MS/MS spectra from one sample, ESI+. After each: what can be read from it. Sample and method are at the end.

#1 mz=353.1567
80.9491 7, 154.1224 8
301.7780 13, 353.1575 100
Ion formula C16H26NaO7+; adduct and structure open. Another ion of the same compound would help confirm this. tR 575 s. Energy setting: 40.

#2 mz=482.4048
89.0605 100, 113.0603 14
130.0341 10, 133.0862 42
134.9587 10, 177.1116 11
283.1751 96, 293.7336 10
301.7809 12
Ion C25H56NO7+, likely [M+NH4]+ of C25H52O7; structure open. Likely class: Organooxygen compounds. This scan alone may not settle the call. tR 578 s. Energy setting: 40.
Annotated peaks: 113.0603 = C6H9O2+
Ranked candidates for C25H52O7 [M+NH4]+: CCCCCCCCCCCCCOCCOCCOCCOCCOCCOCCO: 30% | CCCCCCCCCCCC(C)OCCOCCOCCOCCOCCOCCO (in silico): 4% | CC(C)CCCCCCCCCCOCCOCCOCCOCCOCCOCCO: 3% | other: 63%

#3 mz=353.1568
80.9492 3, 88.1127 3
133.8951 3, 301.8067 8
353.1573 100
Ion formula C16H26NaO7+; adduct and structure open. Another ion of the same compound would help confirm this. tR 579 s. Energy setting: 40.

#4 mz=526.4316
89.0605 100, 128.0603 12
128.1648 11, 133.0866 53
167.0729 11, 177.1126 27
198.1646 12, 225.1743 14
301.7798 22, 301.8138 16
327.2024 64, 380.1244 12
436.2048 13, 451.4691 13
Ion C27H60NO8+, likely [M+NH4]+ of C27H56O8; structure open. This scan alone may not settle the call. tR 576 s. Energy setting: 40.
Annotated peaks: 327.2024 = C14H31O8+
Ranked candidates for C27H56O8 [M+NH4]+: CCCCCCCCCCCCCOCCOCCOCCOCCOCCOCCOCCO: 21% | CCCCCCCCCCCC(C)OCCOCCOCCOCCOCCOCCOCCO (in silico): 5% | other: 74%

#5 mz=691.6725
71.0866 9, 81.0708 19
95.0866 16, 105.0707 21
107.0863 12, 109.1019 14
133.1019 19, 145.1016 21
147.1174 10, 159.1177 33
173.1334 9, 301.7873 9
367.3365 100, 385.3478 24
Fragments with one fitting formula: 173.1334 C13H17+, 159.1177 C12H15+, 147.1174 C11H15+, 145.1016 C11H13+, 133.1019 C10H13+, 109.1019 C8H13+, 107.0863 C8H11+, 105.0707 C8H9+, 95.0866 C7H11+, 81.0708 C6H9+. tR 577 s. Energy setting: 40.

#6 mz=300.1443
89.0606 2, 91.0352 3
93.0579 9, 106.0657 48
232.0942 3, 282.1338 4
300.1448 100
Tentative formulas, best first: C14H22NO6+, score 0.89. The first would be C14H21NO6 as [M+H]+. Assuming C14H22NO6+: main product ions: 106.0657 C7H8N+, 89.0606 C4H9O2+. tR 576 s. Energy setting: 40.

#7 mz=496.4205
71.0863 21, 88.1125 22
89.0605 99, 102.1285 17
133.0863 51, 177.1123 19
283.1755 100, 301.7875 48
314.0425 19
Ion formula C26H58NO7+; adduct and structure open. tR 573 s. Energy setting: 40.
Annotated peaks: 71.0863 = C5H11+

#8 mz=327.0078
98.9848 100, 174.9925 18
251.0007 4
Tentative composition C9H19Cl3O4P+. tR 578 s. Energy setting: 40.
Annotated peaks: 251.0007 = C6H14Cl2O4P+
Ranked candidates for C9H18Cl3O4P [M+H]+: Tris(1-chloro-2-propyl)phosphate, CC(CCl)OP(=O)(OC(C)CCl)OC(C)CCl: 30% | Tris(2-chloropropyl) phosphate, CC(Cl)COP(=O)(OCC(C)Cl)OCC(C)Cl: 4% | other: 66%

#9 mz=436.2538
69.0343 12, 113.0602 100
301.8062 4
Tentatively C=C(C)C(=O)OCCOCCOCCOCCOCCOCCOC(=O)C(=C)C (C20H34O9, [M+NH4]+). Likely class: Carboxylic acids and derivatives. tR 575 s. Energy setting: 40.
Annotated peaks: 69.0343 = C4H5O+ | 113.0602 = C6H9O2+
Ranked candidates for C20H34O9 [M+NH4]+: C=C(C)C(=O)OCCOCCOCCOCCOCCOCCOC(=O)C(=C)C: 68% | other: 32%

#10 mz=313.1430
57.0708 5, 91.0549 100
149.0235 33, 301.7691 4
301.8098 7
Likely Benzyl butyl phthalate, CCCCOC(=O)c1ccccc1C(=O)OCc1ccccc1 or a close isomer (C19H20O4, [M+H]+). Likely class: Benzene and substituted derivatives. tR 577 s. Energy setting: 40.
Annotated peaks: 57.0708 = C4H9+ | 91.0549 = C7H7+ | 149.0235 = C8H5O3+
Ranked candidates for C19H20O4 [M+H]+: Benzyl butyl phthalate, CCCCOC(=O)c1ccccc1C(=O)OCc1ccccc1: 81% | other: 19%

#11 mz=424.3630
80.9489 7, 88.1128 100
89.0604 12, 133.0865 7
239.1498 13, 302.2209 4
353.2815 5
Tentative composition C22H50NO6+. tR 577 s. Energy setting: 40.
Annotated peaks: 239.1498 = C10H23O6+

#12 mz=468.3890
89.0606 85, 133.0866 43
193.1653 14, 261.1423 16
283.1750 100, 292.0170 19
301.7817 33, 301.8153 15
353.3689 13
Tentative composition C24H54NO7+. This scan alone may not settle the call. tR 576 s. Energy setting: 40.

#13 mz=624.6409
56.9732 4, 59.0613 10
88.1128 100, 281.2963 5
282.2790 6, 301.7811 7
Tentative formulas, best first: C39H82N3O2+, score 0.21. Fragments with one fitting formula: 88.1128 C5H14N+, 59.0613 C2H7N2+. tR 579 s. Energy setting: 40.

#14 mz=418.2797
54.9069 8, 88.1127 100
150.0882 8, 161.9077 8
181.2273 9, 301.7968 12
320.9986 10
Tentative formulas, best first: C21H40NO7+, score 0.11. Fragments with one fitting formula: 88.1127 C5H14N+. tR 574 s. Energy setting: 40.

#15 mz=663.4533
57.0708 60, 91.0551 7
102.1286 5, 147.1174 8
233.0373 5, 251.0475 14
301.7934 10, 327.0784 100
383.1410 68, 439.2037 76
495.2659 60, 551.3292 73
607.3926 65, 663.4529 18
Tentative formulas, best first: C44H59N2O3+, score 0.09. Fragments with one fitting formula: 147.1174 C11H15+, 91.0551 C7H7+, 57.0708 C4H9+. tR 579 s. Energy setting: 40.

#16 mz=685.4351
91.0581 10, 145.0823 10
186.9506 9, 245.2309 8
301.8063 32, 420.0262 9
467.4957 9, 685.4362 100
Ion formula C42H63NaO4P+; adduct and structure open. Another ion of the same compound would help confirm this. tR 573 s. Energy setting: 40.

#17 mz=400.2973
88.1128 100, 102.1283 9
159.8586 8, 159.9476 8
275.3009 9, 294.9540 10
Tentative formulas, best first: C22H43NO3P+, score 0.14. Fragments with one fitting formula: 102.1283 C6H16N+, 88.1128 C5H14N+. tR 577 s. Energy setting: 40.

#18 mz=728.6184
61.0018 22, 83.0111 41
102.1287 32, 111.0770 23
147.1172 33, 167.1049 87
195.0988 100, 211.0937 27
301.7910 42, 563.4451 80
Fragments with one fitting formula: 147.1172 C11H15+, 102.1287 C6H16N+. tR 576 s. Energy setting: 40.

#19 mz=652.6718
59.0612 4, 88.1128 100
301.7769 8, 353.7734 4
Tentative formulas, best first: C41H86N3O2+, score 0.18. Fragments with one fitting formula: 88.1128 C5H14N+. tR 579 s. Energy setting: 40.

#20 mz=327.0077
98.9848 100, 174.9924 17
Tentative composition C9H19Cl3O4P+. Likely class: Organic phosphoric acids and derivatives. tR 573 s. Energy setting: 40.
Ranked candidates for C9H18Cl3O4P [M+H]+: Tris(1-chloro-2-propyl)phosphate, CC(CCl)OP(=O)(OC(C)CCl)OC(C)CCl: 30% | Tris(2-chloropropyl) phosphate, CC(Cl)COP(=O)(OCC(C)Cl)OCC(C)Cl: 4% | other: 66%

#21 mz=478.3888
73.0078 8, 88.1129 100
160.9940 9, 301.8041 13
Tentative composition C29H52NO4+. Likely class: Steroids and steroid derivatives. tR 575 s. Energy setting: 40.
Annotated peaks: 88.1129 = C5H14N+

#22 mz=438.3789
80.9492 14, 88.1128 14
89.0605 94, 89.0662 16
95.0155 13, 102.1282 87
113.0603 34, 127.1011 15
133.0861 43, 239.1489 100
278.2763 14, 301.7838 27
Ion formula C23H52NO6+; adduct and structure open. Likely class: Organooxygen compounds. tR 575 s. Energy setting: 40.
Annotated peaks: 113.0603 = C6H9O2+

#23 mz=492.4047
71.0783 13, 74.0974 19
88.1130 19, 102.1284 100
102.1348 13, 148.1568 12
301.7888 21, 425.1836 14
Tentative composition C30H54NO4+. This scan alone may not settle the call. tR 580 s. Energy setting: 40.

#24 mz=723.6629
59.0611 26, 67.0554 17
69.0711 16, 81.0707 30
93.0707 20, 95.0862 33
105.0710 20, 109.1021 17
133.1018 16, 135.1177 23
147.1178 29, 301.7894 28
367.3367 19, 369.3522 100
Fragments with one fitting formula: 147.1178 C11H15+, 135.1177 C10H15+, 133.1018 C10H13+, 109.1021 C8H13+, 105.0710 C8H9+, 95.0862 C7H11+, 93.0707 C7H9+, 81.0707 C6H9+, 59.0611 C2H7N2+. tR 576 s. Energy setting: 40.

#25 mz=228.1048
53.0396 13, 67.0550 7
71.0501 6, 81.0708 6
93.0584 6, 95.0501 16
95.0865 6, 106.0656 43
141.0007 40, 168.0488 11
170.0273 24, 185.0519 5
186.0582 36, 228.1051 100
Likely metal adduct ion. The spectrum may be mixed. tR 573 s. Energy setting: 40.

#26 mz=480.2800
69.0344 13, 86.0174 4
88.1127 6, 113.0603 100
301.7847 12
Tentatively C=C(C)C(=O)OCCOCCOCCOCCOCCOCCOCCOC(=O)C(=C)C (C22H38O10, [M+NH4]+). Likely class: Carboxylic acids and derivatives. tR 576 s. Energy setting: 40.
Annotated peaks: 69.0344 = C4H5O+ | 113.0603 = C6H9O2+
Ranked candidates for C22H38O10 [M+NH4]+: C=C(C)C(=O)OCCOCCOCCOCCOCCOCCOCCOC(=O)C(=C)C: 55% | other: 45%

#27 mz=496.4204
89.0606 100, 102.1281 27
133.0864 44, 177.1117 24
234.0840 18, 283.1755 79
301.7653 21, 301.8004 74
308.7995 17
Tentative composition C26H58NO7+. tR 578 s. Energy setting: 40.

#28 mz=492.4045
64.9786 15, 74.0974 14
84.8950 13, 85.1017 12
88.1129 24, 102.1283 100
Tentative composition C30H54NO4+. tR 573 s. Energy setting: 40.
Annotated peaks: 85.1017 = C6H13+

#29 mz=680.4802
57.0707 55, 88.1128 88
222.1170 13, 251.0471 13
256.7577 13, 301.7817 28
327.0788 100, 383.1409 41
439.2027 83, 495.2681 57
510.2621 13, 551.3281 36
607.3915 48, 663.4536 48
Ion formula C42H67NO4P+; adduct and structure open. Another ion of the same compound would help confirm this. tR 579 s. Energy setting: 40.

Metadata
Mass spectrometer: Thermo Q Exactive HF hybrid Orbitrap
Study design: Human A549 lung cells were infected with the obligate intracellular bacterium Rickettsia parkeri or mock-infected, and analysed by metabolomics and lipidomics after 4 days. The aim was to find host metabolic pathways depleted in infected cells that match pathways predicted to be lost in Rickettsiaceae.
Run type: blank
Project: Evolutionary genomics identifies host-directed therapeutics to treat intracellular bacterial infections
